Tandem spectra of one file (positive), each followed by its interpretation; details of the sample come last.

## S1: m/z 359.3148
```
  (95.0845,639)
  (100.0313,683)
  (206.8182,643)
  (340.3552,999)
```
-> Composition C21H43O4+; not identified further. This scan alone may not settle the call. Retention time: 704 s.

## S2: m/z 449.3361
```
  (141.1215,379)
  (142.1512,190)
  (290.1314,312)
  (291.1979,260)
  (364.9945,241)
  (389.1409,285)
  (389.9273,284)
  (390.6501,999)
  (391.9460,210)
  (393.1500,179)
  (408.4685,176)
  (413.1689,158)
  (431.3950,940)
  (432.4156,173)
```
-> Best ion formula, uncertain: C26H45N2O4+. This scan alone may not settle the call. Much of the strong signal is not assigned to this ion. Retention time: 802 s.

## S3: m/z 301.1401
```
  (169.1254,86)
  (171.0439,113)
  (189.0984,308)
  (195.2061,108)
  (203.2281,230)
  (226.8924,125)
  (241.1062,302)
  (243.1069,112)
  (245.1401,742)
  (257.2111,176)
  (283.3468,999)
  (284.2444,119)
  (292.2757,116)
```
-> Composition C16H22NaO4+; not identified further. Another ion of the same compound would help confirm this. Retention time: 649 s.

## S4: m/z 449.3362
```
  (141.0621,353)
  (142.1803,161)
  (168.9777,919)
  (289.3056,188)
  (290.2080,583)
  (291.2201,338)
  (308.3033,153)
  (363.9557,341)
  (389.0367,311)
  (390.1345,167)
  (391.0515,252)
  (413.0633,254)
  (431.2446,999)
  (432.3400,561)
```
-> Best ion formula, uncertain: C26H45N2O4+. This scan alone may not settle the call. Much of the strong signal is not assigned to this ion. Retention time: 771 s.

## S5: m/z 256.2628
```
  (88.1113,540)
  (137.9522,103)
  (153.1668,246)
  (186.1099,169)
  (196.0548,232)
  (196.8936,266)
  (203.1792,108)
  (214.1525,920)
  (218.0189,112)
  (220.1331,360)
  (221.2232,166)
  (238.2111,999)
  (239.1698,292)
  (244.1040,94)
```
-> Best ion formula, uncertain: C16H34NO+. Retention time: 630 s.

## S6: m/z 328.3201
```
  (95.0851,117) = C7H11+
  (97.1008,60) = C7H13+
  (109.1009,82) = C8H13+
  (111.1166,38)
  (123.1167,60) = C9H15+
  (137.1322,30)
  (215.0702,17)
  (216.0733,17)
  (249.2574,21)
  (267.2678,62) = C18H35O+
  (310.3101,306) = C20H40NO+
  (311.2939,976) = C20H39O2+
  (312.2976,43)
  (328.3206,999) = C20H42NO2+ precursor
```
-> [M+H]+ of C20H41NO2; probably NAE 18:0, CCCCCCCCCCCCCCCCCC(=O)NCCO or a near isomer. Likely class: Organonitrogen compounds. Confidence 0.70. Retention time: 648 s.
Structure candidates for C20H41NO2 [M+H]+, most likely first: NAE 18:0, CCCCCCCCCCCCCCCCCC(=O)NCCO (70%); not listed (30%)

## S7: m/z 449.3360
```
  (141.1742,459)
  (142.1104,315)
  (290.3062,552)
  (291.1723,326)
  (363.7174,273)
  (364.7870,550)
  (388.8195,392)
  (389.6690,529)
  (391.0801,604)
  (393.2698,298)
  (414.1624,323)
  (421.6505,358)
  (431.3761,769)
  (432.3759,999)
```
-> Best ion formula, uncertain: C26H45N2O4+. This scan alone may not settle the call. Much of the strong signal is not assigned to this ion. Retention time: 745 s.

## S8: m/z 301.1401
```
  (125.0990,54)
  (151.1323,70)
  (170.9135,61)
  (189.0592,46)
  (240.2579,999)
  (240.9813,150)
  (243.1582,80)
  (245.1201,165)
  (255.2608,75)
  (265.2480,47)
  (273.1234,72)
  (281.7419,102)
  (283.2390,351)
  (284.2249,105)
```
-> Composition C16H22NaO4+; not identified further. Another ion of the same compound would help confirm this. Retention time: 794 s.

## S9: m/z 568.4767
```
  (97.1008,62) = C7H13+
  (111.1166,49) = C8H15+
  (117.0907,49) = C6H13O2+
  (125.1324,17)
  (131.0694,14)
  (133.0857,999)
  (135.1013,14)
  (177.1118,271)
  (195.1217,21)
  (221.1380,31)
  (239.1485,34)
  (283.1743,31)
  (313.3088,14)
  (327.2008,52) = C14H31O8+
```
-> Tentatively CCCCCCCCCCCCCCCCOCCOCCOCCOCCOCCOCCOCCO or a related isomer (C30H62O8, [M+NH4]+). Likely class: Organooxygen compounds. Confidence 0.64. Retention time: 635 s.
Structure candidates for C30H62O8 [M+NH4]+, most likely first: CCCCCCCCCCCCCCCCOCCOCCOCCOCCOCCOCCOCCO (64%); not listed (36%)

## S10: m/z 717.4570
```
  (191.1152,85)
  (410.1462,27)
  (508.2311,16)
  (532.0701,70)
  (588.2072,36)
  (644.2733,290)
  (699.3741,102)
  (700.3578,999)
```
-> Best ion formula, uncertain: C42H61N4O6+. This scan alone may not settle the call. Much of the strong signal is not assigned to this ion. Retention time: 642 s.

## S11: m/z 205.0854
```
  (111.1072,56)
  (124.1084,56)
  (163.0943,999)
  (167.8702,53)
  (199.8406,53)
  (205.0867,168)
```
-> Best ion formula, uncertain: C12H13O3+. Retention time: 710 s.

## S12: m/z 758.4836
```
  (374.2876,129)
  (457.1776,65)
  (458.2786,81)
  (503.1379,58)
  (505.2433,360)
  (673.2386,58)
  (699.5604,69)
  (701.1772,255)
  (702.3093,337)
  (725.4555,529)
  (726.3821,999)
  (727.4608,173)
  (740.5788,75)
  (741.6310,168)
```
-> Best ion formula, uncertain: C44H64N5O6+. Another ion of the same compound would help confirm this. Retention time: 645 s.

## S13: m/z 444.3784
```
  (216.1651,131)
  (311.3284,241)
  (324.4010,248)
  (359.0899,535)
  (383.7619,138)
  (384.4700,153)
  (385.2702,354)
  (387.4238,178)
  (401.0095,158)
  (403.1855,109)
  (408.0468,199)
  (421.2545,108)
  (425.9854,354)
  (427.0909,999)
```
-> Likely siloxane background ion. This scan alone may not settle the call. Confidence 0.93. Retention time: 626 s.

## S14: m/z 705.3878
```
  (147.1169,25)
  (179.0469,28)
  (181.0261,130) = C10H6NaO2+
  (283.1094,38)
  (313.1199,246) = C20H18NaO2+
  (369.1826,255) = C24H26NaO2+
  (391.2244,268) = C24H32NaO3+
  (439.1284,694) = C26H19N2O5+
  (440.1322,46)
  (495.1910,692) = C30H27N2O5+
  (496.1937,63)
  (523.3185,41)
  (579.3811,999)
  (580.3846,142)
```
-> Best ion formula, uncertain: C42H54N2NaO6+. Another ion of the same compound would help confirm this. Confidence 0.62. Retention time: 651 s.

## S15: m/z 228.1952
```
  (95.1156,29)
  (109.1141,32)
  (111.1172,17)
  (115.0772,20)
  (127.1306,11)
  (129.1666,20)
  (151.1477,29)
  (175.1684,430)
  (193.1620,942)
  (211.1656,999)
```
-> Composition C13H26NO2+; not identified further. This scan alone may not settle the call. Retention time: 618 s.

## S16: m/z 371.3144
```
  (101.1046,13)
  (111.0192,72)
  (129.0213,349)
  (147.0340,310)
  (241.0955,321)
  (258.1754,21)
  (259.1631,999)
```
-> Composition C22H43O4+; not identified further. This scan alone may not settle the call. Much of the strong signal is not assigned to this ion. Retention time: 718 s.

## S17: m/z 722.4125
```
  (191.1431,21) = C13H19O+
  (213.1252,186) = C13H18NaO+
  (214.1283,8)
  (532.2781,488)
  (533.2808,54)
  (722.4128,999) = C42H57N3NaO6+ precursor
```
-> Tentatively Antioxidant TH-1790, Cc1cc(C(C)(C)C)c(O)c(C)c1Cn1c(=O)n(Cc2c(C)cc(C(C)(C)C)c(O)c2C)c(=O)n(Cc2c(C)cc(C(C)(C)C)c(O)c2C)c1=O (C42H57N3O6, [M+Na]+). Likely class: Benzene and substituted derivatives. Confidence 0.57. Retention time: 645 s.
Structure candidates for C42H57N3O6 [M+Na]+, most likely first: Antioxidant TH-1790, Cc1cc(C(C)(C)C)c(O)c(C)c1Cn1c(=O)n(Cc2c(C)cc(C(C)(C)C)c(O)c2C)c(=O)n(Cc2c(C)cc(C(C)(C)C)c(O)c2C)c1=O (57%); CCc1cc(Cn2c(=O)n(Cc3cc(CC)c(O)c(C(C)(C)C)c3)c(=O)n(Cc3cc(CC)c(O)c(C(C)(C)C)c3)c2=O)cc(C(C)(C)C)c1O (4%); CC(C)c1cc(Cn2c(=O)n(Cc3cc(C(C)C)c(O)c(C(C)C)c3)c(=O)n(Cc3cc(C(C)C)c(O)c(C(C)C)c3)c2=O)cc(C(C)C)c1O (4%); not listed (35%)

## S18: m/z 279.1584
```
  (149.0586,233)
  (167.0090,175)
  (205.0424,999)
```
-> Composition C16H23O4+; not identified further. This scan alone may not settle the call. Much of the strong signal is not assigned to this ion. Retention time: 712 s.

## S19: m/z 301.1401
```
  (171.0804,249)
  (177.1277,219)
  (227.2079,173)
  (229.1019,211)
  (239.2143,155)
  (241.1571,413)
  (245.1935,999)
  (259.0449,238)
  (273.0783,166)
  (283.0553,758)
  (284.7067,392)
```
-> Composition C16H22NaO4+; not identified further. Another ion of the same compound would help confirm this. Retention time: 695 s.

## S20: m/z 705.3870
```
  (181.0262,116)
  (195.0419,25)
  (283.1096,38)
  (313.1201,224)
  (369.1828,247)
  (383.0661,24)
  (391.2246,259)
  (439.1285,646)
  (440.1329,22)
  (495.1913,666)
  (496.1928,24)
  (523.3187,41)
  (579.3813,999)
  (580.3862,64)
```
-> Candidate ion formulas, none certain: C35H63O10P2+, score 0.19; C40H59NaO7P+, score 0.09. Retention time: 786 s.

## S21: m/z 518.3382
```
  (99.8853,87)
  (105.0599,89)
  (164.1228,310)
  (179.0070,91)
  (303.3109,129)
  (304.3145,206)
  (357.1462,148)
  (360.2820,182)
  (381.2952,187)
  (389.1873,999) = C22H30O4P+
  (445.2485,818) = C26H38O4P+
  (501.3113,262) = C30H46O4P+
```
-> Best ion formula, uncertain: C30H49NO4P+. Another ion of the same compound would help confirm this. Confidence 0.60. Retention time: 688 s.

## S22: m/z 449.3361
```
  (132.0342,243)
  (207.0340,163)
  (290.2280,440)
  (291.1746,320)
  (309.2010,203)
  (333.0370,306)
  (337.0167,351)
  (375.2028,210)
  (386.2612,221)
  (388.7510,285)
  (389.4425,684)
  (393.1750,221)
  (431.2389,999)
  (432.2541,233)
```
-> Best ion formula, uncertain: C26H45N2O4+. This scan alone may not settle the call. Much of the strong signal is not assigned to this ion. Retention time: 690 s.

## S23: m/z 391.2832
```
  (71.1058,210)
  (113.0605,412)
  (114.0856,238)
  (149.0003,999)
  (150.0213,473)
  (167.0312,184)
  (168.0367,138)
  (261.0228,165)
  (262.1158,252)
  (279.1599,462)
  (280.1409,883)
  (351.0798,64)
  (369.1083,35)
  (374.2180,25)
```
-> Likely formula C24H38O4 ([M+H]+, ion C24H39O4+). Much of the strong signal is not assigned to this ion. Retention time: 675 s.

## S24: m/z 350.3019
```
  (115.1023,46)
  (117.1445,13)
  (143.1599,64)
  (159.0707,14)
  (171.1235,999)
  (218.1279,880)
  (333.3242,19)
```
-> Best ion formula, uncertain: C20H41NNaO2+. Another ion of the same compound would help confirm this. Retention time: 660 s.

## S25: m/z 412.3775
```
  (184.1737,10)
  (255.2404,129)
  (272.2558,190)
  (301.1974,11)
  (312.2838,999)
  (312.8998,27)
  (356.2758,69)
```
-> Composition C25H50NO3+; not identified further. This scan alone may not settle the call. Retention time: 770 s.

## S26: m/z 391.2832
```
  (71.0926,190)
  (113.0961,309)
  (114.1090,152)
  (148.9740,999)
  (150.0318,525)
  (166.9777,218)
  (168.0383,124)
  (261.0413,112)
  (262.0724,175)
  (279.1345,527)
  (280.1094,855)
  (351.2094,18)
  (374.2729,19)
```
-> Best ion formula, uncertain: C24H39O4+. Much of the strong signal is not assigned to this ion. Retention time: 721 s.

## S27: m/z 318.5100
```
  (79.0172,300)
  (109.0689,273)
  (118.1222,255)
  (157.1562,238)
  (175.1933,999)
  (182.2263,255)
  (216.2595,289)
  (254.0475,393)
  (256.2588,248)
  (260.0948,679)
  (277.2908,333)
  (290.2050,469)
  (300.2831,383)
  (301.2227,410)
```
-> Fragments with one fitting formula: 118.1222 C6H16NO+, 79.0172 C5H3O+. Retention time: 747 s.

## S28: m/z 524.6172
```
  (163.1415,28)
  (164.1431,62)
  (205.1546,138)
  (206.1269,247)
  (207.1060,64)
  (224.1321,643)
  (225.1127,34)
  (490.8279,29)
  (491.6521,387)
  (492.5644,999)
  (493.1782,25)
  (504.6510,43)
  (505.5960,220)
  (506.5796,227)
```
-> Likely inorganic or metal-containing ion. This scan alone may not settle the call. Confidence 0.68. Retention time: 713 s.

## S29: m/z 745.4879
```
  (203.1225,53)
  (219.1497,999) = C13H19N2O+
  (460.2040,11)
  (504.2349,18)
  (560.1442,18)
  (616.3087,12)
  (672.2448,123)
  (685.5359,12)
  (687.4561,63)
  (688.4549,27)
  (689.3264,20)
  (726.4219,15)
  (727.6305,119)
  (728.4559,318)
```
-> Best ion formula, uncertain: C44H65N4O6+. Another ion of the same compound would help confirm this. Confidence 0.73. Retention time: 676 s.

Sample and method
Instrument: LTQ Velos ETD
Run type: pooled QC
Method: LC-MS/MS lipidomics, positive mode
Study: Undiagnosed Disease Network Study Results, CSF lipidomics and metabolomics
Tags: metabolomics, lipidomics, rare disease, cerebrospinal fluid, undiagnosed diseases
